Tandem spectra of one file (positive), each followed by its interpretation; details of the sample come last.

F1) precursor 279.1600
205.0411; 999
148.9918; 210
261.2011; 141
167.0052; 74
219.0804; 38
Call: Composition C16H23O4+; not identified further. This scan alone may not settle the call. Much of the strong signal is not assigned to this ion. RT = 811 s

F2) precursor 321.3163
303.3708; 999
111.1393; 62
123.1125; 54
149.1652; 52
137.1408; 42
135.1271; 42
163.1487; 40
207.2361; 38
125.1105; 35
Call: Composition C22H41O+; not identified further. This scan alone may not settle the call. Much of the strong signal is not assigned to this ion. RT = 821 s

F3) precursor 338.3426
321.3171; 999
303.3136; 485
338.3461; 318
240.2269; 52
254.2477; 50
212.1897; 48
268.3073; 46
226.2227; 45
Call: Ion formula probably C22H44NO+. RT = 824 s.
Peaks: 254.2477 C16H32NO+ (loss of C6H12); 321.3171 C22H41O+ (loss of NH3); 338.3461 precursor

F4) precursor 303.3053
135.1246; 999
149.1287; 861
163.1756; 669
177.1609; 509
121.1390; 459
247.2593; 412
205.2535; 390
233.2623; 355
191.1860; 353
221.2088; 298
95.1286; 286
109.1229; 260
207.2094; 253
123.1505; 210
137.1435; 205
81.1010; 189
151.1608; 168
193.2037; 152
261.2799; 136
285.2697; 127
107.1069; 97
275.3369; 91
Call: Composition C22H39+; not identified further. This scan alone may not settle the call. RT = 826 s

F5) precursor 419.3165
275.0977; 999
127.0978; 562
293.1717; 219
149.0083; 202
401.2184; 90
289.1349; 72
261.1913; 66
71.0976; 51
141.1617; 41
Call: Ion formula probably C26H43O4+. This scan alone may not settle the call. Much of the strong signal is not assigned to this ion. RT = 827 s

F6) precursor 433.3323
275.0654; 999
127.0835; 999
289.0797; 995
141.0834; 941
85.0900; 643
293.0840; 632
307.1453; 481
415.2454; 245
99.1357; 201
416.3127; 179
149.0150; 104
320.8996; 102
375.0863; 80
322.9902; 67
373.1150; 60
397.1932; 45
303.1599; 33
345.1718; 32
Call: Ion formula probably C27H45O4+. This scan alone may not settle the call. Much of the strong signal is not assigned to this ion. RT = 829 s

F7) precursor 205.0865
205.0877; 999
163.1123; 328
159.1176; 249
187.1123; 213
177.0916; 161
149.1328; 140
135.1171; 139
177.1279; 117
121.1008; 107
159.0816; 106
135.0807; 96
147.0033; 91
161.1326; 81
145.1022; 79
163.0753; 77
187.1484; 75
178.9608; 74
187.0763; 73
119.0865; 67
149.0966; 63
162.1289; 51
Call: Composition C12H13O3+; not identified further. This scan alone may not settle the call. RT = 832 s

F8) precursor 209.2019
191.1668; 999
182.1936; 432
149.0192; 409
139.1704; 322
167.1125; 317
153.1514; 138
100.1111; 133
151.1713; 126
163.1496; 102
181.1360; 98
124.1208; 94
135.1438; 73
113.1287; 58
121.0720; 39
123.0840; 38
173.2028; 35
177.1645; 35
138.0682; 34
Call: Ion formula probably C13H25N2+. RT = 842 s

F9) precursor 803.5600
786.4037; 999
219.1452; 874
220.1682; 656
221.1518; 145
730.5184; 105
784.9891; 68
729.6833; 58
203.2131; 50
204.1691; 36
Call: Ion formula probably C48H73N4O6+. The selected precursor is its M+2 isotope peak. RT = 847 s

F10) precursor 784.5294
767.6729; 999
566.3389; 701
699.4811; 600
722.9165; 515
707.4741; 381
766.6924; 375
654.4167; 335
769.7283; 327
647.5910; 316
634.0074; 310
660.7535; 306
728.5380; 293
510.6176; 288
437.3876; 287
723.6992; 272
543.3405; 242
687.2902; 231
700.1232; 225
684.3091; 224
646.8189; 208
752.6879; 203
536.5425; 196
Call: Ion formula probably C48H70N3O6+. This ion alone may not settle the call. RT = 850 s

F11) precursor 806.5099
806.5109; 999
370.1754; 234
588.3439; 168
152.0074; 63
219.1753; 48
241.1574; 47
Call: [M+Na]+ of C48H69N3O6; a weak lead is CC(C)Cc1cc(Cn2c(=O)n(Cc3cc(CC(C)C)c(O)c(C(C)(C)C)c3)c(=O)n(Cc3cc(CC(C)C)c(O)c(C(C)(C)C)c3)c2=O)cc(C(C)(C)C)c1O or something close to it. Class: Benzene and substituted derivatives. RT = 854 s.
Peaks: 152.0074 C3H3N3NaO3+; 219.1753 C15H23O+; 241.1574 C15H22NaO+; 370.1754 C18H25N3NaO4+; 806.5109 precursor
Chance of each structure for C48H69N3O6 [M+Na]+: 30% Irganox 3114, CC(C)(C)c1cc(Cn2c(=O)n(Cc3cc(C(C)(C)C)c(O)c(C(C)(C)C)c3)c(=O)n(Cc3cc(C(C)(C)C)c(O)c(C(C)(C)C)c3)c2=O)cc(C(C)(C)C)c1O; 3% CC(C)Cc1cc(Cn2c(=O)n(Cc3cc(CC(C)C)c(O)c(C(C)(C)C)c3)c(=O)n(Cc3cc(CC(C)C)c(O)c(C(C)(C)C)c3)c2=O)cc(C(C)(C)C)c1O; 67% none of these

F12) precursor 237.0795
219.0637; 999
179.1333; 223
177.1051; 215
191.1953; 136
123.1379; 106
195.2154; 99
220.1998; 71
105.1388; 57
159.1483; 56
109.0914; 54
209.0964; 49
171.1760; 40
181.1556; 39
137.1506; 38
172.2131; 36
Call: Ion formula probably C12H14ClN2O+. RT = 859 s

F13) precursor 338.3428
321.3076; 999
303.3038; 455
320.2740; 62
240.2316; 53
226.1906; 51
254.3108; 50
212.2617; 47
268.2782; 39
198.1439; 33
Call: Ion formula probably C22H44NO+. This scan alone may not settle the call. RT = 860 s

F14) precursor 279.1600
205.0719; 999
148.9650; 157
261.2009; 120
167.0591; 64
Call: Composition C16H23O4+; not identified further. This scan alone may not settle the call. Much of the strong signal is not assigned to this ion. RT = 864 s

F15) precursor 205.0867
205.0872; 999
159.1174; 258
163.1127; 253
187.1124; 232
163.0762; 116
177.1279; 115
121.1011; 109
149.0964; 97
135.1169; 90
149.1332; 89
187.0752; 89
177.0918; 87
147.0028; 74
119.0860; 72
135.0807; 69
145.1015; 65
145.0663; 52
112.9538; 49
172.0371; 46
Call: Ion formula probably C12H13O3+. This scan alone may not settle the call. RT = 889 s

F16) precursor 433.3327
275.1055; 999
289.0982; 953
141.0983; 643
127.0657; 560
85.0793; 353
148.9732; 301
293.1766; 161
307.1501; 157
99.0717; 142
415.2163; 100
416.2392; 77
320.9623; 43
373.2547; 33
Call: Ion formula probably C27H45O4+. This scan alone may not settle the call. Much of the strong signal is not assigned to this ion. RT = 894 s

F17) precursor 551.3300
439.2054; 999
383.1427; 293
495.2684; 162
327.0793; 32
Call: Tentatively bis(2,4-ditert-butylphenyl) phenyl phosphate, CC(C)(C)c1ccc(OP(=O)(Oc2ccccc2)Oc2ccc(C(C)(C)C)cc2C(C)(C)C)c(C(C)(C)C)c1 (C34H47O4P, [M+H]+). RT = 895 s.
Peaks: 383.1427 C22H24O4P+ (loss of C12H24); 439.2054 C26H32O4P+ (loss of C8H16); 495.2684 C30H40O4P+ (loss of C4H8)
Chance of each structure for C34H47O4P [M+H]+: 55% bis(2,4-ditert-butylphenyl) phenyl phosphate, CC(C)(C)c1ccc(OP(=O)(Oc2ccccc2)Oc2ccc(C(C)(C)C)cc2C(C)(C)C)c(C(C)(C)C)c1; 45% none of these

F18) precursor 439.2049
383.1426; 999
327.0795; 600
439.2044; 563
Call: C26H32O4P+; most likely C26H31O4P as [M+H]+. No structure assigned. RT = 896 s.
Peaks: 327.0795 C18H16O4P+ (loss of C8H16); 383.1426 C22H24O4P+ (loss of C4H8); 439.2044 precursor
Chance of each structure for C26H31O4P [M+H]+: 30% bis(4-tert-butylphenyl) phenyl phosphate, CC(C)(C)c1ccc(OP(=O)(Oc2ccccc2)Oc2ccc(C(C)(C)C)cc2)cc1; 12% bis(2-tert-butylphenyl) phenyl phosphate, CC(C)(C)c1ccccc1OP(=O)(Oc1ccccc1)Oc1ccccc1C(C)(C)C; 3% (2,4-ditert-butylphenyl) diphenyl phosphate, CC(C)(C)c1ccc(OP(=O)(Oc2ccccc2)Oc2ccccc2)c(C(C)(C)C)c1; 55% none of these

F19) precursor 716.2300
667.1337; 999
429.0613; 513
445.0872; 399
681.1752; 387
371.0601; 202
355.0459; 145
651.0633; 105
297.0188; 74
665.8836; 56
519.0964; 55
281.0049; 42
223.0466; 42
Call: Reads as siloxane background ion. This scan alone may not settle the call. RT = 899 s

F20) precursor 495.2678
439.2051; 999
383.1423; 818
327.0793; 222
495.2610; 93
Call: Tentatively tris(4-tert-butylphenyl) phosphate, CC(C)(C)c1ccc(OP(=O)(Oc2ccc(C(C)(C)C)cc2)Oc2ccc(C(C)(C)C)cc2)cc1 (C30H39O4P, [M+H]+). Class: Organic phosphoric acids and derivatives. RT = 900 s.
Peaks: 327.0793 C18H16O4P+ (loss of C12H24); 383.1423 C22H24O4P+ (loss of C8H16); 439.2051 C26H32O4P+ (loss of C4H8)
Chance of each structure for C30H39O4P [M+H]+: 53% tris(4-tert-butylphenyl) phosphate, CC(C)(C)c1ccc(OP(=O)(Oc2ccc(C(C)(C)C)cc2)Oc2ccc(C(C)(C)C)cc2)cc1; 9% Tris(tert-butylphenyl) phosphate, CC(C)(C)c1ccccc1OP(=O)(Oc1ccccc1C(C)(C)C)Oc1ccccc1C(C)(C)C; 6% tris[4-(2-methylpropyl)phenyl] phosphate, CC(C)Cc1ccc(OP(=O)(Oc2ccc(CC(C)C)cc2)Oc2ccc(CC(C)C)cc2)cc1; 32% none of these

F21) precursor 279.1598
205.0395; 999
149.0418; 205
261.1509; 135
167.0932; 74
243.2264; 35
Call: Composition C16H23O4+; not identified further. This scan alone may not settle the call. Much of the strong signal is not assigned to this ion. RT = 905 s

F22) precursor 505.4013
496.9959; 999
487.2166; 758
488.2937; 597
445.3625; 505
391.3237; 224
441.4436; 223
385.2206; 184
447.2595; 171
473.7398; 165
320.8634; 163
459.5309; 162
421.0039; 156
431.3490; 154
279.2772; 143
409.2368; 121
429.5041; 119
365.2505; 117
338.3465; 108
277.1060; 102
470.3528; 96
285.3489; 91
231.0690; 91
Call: Ion formula probably C30H53N2O4+. This scan alone may not settle the call. Much of the strong signal is not assigned to this ion. RT = 913 s

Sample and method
Sample origin: Homo sapiens
Mass spectrometer: LTQ Velos ETD
Material: cerebrospinal fluid
Clinical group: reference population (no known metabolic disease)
Method: lipidomics LC-MS/MS positive mode
Project: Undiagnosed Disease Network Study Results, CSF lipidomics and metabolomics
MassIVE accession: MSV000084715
